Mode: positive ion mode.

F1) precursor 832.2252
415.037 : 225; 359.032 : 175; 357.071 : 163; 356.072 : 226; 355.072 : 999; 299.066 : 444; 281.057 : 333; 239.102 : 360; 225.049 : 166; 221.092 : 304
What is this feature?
Likely siloxane background ion. (p = 0.95). Retention 11.6 min.

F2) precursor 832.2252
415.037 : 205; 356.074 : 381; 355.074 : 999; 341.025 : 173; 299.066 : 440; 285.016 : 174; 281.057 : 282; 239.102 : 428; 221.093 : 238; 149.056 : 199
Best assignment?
Likely siloxane background ion. This scan alone may not settle the call. (p = 0.93). Retention 11.7 min.

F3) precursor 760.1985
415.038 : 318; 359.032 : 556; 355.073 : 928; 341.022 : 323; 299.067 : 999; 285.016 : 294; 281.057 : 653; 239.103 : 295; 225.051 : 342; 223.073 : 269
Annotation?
Likely siloxane background ion. This scan alone may not settle the call. (p = 0.83). Retention 11.8 min.

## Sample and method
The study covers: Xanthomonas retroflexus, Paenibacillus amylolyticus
Acquired on: microTOF LC
Extract: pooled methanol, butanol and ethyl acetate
Time: 48 h
Medium: 50% tryptic soy agar
Data set: Two-Species interaction through pH stabilisation
